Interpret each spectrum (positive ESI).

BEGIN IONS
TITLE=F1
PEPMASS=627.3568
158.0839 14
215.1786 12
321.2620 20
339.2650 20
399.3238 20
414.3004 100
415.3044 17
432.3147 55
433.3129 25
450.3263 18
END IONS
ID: Best ion formula, uncertain: C32H52NO11+. What was isolated is the M+1 isotope of that ion. It comes off at 5.6 min.

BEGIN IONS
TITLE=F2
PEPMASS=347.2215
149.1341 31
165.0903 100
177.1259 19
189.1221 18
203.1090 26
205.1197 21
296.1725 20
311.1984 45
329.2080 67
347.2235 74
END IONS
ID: Composition C21H31O4+; not identified further. It comes off at 5.6 min.

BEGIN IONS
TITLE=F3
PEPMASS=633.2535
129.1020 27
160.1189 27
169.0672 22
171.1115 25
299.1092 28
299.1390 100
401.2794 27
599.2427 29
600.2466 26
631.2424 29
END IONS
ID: Fragments with one fitting formula: 129.1020 C6H13N2O+. It comes off at 5.6 min.

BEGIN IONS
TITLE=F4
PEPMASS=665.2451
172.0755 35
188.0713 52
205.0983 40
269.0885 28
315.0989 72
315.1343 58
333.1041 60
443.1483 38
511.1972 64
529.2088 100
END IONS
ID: Unknown. It comes off at 5.5 min.

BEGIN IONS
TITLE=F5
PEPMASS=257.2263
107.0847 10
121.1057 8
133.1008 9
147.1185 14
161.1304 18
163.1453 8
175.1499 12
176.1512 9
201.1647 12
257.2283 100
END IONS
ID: Mass differences fit C4H8 to 201.1647. Fragments with one fitting formula: 133.1008 C10H13+. It comes off at 5.4 min.

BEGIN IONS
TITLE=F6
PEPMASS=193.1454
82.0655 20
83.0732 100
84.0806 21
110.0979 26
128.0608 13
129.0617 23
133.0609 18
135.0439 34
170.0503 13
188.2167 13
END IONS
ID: Fragments with one fitting formula: 84.0806 C5H10N+, 82.0655 C5H8N+. Often a marker: 84.0806 (lysine or pipecolate immonium); isomers are possible. It comes off at 6.0 min.

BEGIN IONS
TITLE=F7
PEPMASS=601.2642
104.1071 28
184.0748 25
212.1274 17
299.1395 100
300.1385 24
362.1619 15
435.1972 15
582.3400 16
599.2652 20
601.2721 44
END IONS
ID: Best ion formula, uncertain: C33H37N4O7+. This scan alone may not settle the call. (p = 0.71). It comes off at 5.6 min.
Annotated peaks: 104.1071: C5H14NO+; 212.1274: C11H18NO3+; 299.1395: C17H19N2O3+; 300.1385: C21H18NO+; 362.1619: C22H22N2O3+•

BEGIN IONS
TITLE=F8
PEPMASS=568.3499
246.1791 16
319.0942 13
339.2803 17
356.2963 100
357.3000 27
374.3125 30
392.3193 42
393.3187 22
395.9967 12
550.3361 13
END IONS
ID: Best ion formula, uncertain: C30H50NO9+. This scan alone may not settle the call. It comes off at 5.6 min.

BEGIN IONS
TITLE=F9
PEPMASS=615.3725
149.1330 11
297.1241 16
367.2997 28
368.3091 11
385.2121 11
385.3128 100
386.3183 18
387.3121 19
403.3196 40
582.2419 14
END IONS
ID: Composition C32H55O11+; not identified further. This scan alone may not settle the call. It comes off at 5.4 min.

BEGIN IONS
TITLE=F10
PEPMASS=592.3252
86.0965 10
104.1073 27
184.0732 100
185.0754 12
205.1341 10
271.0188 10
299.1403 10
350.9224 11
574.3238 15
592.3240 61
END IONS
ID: Ion C28H51NO10P+, likely [M+H]+ of C28H50NO10P; structure open. Class: Fatty Acyls. (p = 0.77). It comes off at 5.3 min.
Annotated peaks: 86.0965: C5H12N+; 104.1073: C5H14NO+; 184.0732: C5H15NO4P+; 299.1403: C15H24O4P+; 592.3240: precursor
Ranked candidates for C28H50NO10P [M+H]+: 2-(prostaglandin H2)-glycero-3-phosphocholine, CCCCCC(O)C=CC1C2CC(OO2)C1CC=CCCCC(=O)OC(CO)COP(=O)([O-])OCC[N+](C)(C)C, p=39%; 2-(prostaglandin E2)-glycero-3-phosphocholine, CCCCCC(O)C=CC1C(O)CC(=O)C1CC=CCCCC(=O)OC(CO)COP(=O)([O-])OCC[N+](C)(C)C, p=30%; not listed, p=31%

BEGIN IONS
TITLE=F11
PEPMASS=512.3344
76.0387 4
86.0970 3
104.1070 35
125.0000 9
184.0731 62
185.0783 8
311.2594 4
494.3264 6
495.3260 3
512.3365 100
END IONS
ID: Tentatively the lipid LPC 16:0;O (C24H50NO8P, [M+H]+). (p = 0.93). It comes off at 5.8 min.
Annotated peaks: 76.0387: C2H6NO2+; 86.0970: C5H12N+; 104.1070: C5H14NO+; 125.0000: C2H6O4P+; 184.0731: C5H15NO4P+; 512.3365: precursor

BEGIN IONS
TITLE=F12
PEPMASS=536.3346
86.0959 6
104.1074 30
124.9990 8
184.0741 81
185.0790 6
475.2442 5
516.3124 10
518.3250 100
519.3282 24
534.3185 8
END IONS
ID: Ion C26H51NO8P+, likely [M+H]+ of C26H50NO8P; structure open. (p = 0.80). It comes off at 5.8 min.
Annotated peaks: 86.0959: C5H12N+; 104.1074: C5H14NO+; 124.9990: C2H6O4P+; 184.0741: C5H15NO4P+; 518.3250: C26H49NO7P+

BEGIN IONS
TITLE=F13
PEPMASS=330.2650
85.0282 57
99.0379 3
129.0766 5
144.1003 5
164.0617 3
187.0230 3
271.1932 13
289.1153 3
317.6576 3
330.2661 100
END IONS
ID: Ranked ion formulas (unconfirmed): C18H36NO4+, score 0.16. Fragments with one fitting formula: 85.0282 C4H5O2+. It comes off at 5.8 min.

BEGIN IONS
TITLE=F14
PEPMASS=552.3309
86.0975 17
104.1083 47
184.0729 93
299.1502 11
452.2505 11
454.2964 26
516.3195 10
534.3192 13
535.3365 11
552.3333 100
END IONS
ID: Mass differences fit H2O to 534.3192. It comes off at 5.5 min.

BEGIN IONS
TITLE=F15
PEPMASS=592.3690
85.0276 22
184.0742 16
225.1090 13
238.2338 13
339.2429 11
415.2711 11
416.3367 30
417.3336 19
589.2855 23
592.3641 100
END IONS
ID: Mass differences fit C6H8O6 to 416.3367. It comes off at 5.4 min.

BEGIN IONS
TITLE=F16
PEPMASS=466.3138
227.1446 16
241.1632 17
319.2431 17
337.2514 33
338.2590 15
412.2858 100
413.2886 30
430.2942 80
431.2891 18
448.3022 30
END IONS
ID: Best ion formula, uncertain: C24H45NNaO6+. It comes off at 5.4 min.

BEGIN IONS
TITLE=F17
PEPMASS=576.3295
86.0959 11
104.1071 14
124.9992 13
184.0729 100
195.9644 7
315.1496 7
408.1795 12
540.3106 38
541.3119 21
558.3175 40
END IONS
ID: Tentatively the lipid LPC 20:4;O2 (C28H50NO9P, [M+H]+). (p = 0.67). It comes off at 5.3 min.
Annotated peaks: 86.0959: C5H12N+; 104.1071: C5H14NO+; 124.9992: C2H6O4P+; 184.0729: C5H15NO4P+; 195.9644: C3H3NO7P+; 408.1795: C17H31NO8P+; 540.3106: C28H47NO7P+; 558.3175: C28H49NO8P+

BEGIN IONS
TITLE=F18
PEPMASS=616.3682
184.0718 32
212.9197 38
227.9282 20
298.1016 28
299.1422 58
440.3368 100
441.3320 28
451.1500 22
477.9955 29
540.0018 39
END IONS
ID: Mass differences fit C6H8O6 to 440.3368. It comes off at 5.5 min.

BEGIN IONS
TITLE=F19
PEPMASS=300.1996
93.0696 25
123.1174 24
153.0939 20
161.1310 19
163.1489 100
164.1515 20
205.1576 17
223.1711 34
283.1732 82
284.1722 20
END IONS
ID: Best ion formula, uncertain: C16H30NO2S+. (p = 0.79). It comes off at 5.8 min.
Annotated peaks: 93.0696: C7H9+; 123.1174: C9H15+; 163.1489: C12H19+; 283.1732: C16H27O2S+

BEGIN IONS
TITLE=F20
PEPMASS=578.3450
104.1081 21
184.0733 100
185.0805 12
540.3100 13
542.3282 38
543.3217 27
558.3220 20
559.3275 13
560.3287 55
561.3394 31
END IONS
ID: Composition C28H53NO9P+; not identified further. This scan alone may not settle the call. It comes off at 5.5 min.

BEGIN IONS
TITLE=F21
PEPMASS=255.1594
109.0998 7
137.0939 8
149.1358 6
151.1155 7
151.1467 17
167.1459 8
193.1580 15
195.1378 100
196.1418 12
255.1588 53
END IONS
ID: Ion C14H23O4+, likely [M+H]+ of C14H22O4; structure open. (p = 0.77). It comes off at 5.7 min.
Annotated peaks: 193.1580: C13H21O+; 195.1378: C12H19O2+; 255.1588: precursor

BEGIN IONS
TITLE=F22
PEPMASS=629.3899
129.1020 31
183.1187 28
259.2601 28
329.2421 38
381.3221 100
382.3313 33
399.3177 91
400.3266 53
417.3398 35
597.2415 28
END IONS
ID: Fragments with one fitting formula: 129.1020 C6H13N2O+. It comes off at 5.7 min.

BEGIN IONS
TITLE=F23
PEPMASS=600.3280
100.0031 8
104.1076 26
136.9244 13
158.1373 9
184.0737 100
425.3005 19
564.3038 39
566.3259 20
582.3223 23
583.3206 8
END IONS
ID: Composition C30H51NO9P+; not identified further. This scan alone may not settle the call. (p = 0.92). It comes off at 5.4 min.
Annotated peaks: 100.0031: C3H2NO3+; 104.1076: C5H14NO+; 184.0737: C5H15NO4P+

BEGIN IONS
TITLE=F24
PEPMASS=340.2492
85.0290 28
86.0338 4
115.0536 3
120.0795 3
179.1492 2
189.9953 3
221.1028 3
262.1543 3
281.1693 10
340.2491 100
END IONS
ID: Composition C19H34NO4+; not identified further. This scan alone may not settle the call. (p = 0.94). It comes off at 5.8 min.
Annotated peaks: 85.0290: C4H5O2+; 115.0536: C9H7+; 340.2491: precursor

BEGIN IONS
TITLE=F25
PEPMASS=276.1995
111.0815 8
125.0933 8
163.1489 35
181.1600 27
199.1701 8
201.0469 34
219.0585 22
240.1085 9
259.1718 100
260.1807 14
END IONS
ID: Best ion formula, uncertain: C14H30NO2S+. (p = 0.59). It comes off at 5.8 min.
Annotated peaks: 163.1489: C12H19+; 199.1701: C12H23O2+; 259.1718: C14H27O2S+

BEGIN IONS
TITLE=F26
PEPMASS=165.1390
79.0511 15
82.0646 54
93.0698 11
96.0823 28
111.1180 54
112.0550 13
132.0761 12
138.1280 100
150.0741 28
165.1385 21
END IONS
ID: Composition C10H17N2+; not identified further. This scan alone may not settle the call. It comes off at 5.3 min.

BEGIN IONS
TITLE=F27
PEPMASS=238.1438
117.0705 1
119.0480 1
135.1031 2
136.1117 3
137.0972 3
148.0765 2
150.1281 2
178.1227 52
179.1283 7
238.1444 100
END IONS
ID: Ion C13H20NO3+, likely [M+H]+ of C13H19NO3; structure open. This scan alone may not settle the call. (p = 0.83). It comes off at 5.6 min.
Annotated peaks: 136.1117: C9H14N+; 148.0765: C9H10NO+; 178.1227: C11H16NO+; 238.1444: precursor

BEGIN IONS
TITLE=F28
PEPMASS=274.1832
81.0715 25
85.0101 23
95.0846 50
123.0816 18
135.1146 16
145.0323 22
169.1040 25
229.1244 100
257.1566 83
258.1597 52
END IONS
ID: Best ion formula, uncertain: C14H28NO2S+. This scan alone may not settle the call. It comes off at 5.3 min.

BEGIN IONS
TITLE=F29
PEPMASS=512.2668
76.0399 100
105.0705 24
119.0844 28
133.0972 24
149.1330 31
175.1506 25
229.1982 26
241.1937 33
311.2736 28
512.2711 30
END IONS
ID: Best ion formula, uncertain: C26H42NO7S+. This scan alone may not settle the call. It comes off at 5.6 min.

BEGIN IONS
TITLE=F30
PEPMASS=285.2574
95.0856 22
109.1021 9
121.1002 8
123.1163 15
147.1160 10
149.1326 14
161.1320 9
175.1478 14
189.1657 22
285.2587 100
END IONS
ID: Best ion formula, uncertain: C21H33+. This scan alone may not settle the call. (p = 0.85). It comes off at 5.9 min.
Annotated peaks: 95.0856: C7H11+; 109.1021: C8H13+; 123.1163: C9H15+; 147.1160: C11H15+; 149.1326: C11H17+; 161.1320: C12H17+; 175.1478: C13H19+; 285.2587: precursor
Ranked candidates: CC=C(C)C=CC(C)=C(C)C=CC1=C(C)CCCC1(C)C as [M+H]+, p=5%; CC1=CCC2(C)C3CCC4(C)C(O)CCC4C3CCC2(C)C1 as [M+H-H2O]+, p=5%; not listed, p=90%

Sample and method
Organism: Homo sapiens
Instrument: maXis 4G
Preparation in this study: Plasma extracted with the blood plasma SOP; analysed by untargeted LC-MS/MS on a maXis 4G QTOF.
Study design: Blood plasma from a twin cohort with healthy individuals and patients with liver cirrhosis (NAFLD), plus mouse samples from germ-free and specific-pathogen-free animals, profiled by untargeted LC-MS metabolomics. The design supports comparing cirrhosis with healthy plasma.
Material: blood plasma
Clinical group: healthy
Data set: Nobel twin study blood plasma
MassIVE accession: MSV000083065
